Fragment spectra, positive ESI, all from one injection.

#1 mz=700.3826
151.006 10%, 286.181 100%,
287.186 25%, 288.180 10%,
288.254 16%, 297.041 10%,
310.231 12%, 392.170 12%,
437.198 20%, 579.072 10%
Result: Unassigned. Observed at 369 s.

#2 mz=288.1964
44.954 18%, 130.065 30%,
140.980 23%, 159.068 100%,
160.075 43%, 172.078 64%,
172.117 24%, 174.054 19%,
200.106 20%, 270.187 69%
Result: Tentative composition C18H26NO2+. Much of the strong signal is not assigned to this ion. Observed at 290 s.

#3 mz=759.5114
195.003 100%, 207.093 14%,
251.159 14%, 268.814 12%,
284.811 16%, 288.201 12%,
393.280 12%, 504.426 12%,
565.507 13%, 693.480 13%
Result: Tentative composition C39H77NaO10P+. Likely class: Glycerophospholipids. This scan alone may not settle the call. Observed at 598 s.
Peak assignments: 195.003 = C3H9NaO6P+

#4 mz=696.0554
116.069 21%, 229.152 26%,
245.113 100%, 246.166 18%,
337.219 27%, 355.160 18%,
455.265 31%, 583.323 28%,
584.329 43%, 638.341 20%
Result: Fragments with one fitting formula: 116.069 C5H10NO2+. Observed at 278 s.

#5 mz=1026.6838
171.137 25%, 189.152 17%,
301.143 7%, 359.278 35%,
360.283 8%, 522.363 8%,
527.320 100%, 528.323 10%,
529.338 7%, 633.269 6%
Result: Tentative composition C52H100NO18+. This ion alone may not settle the call. Much of the strong signal is not assigned to this ion. Observed at 450 s.

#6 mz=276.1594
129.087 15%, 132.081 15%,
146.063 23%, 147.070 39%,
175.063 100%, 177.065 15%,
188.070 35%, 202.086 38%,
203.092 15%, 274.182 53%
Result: Ion C16H22NO3+, likely [M+H]+ of C16H21NO3; structure open. Observed at 449 s.

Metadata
Organism listed for the study: Homo sapiens
Acquired on: maXis
Preparation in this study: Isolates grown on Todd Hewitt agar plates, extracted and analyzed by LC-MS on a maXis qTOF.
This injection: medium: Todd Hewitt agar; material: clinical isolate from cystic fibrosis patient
Data set: CF Strains Todd Hewitt Agar
Repository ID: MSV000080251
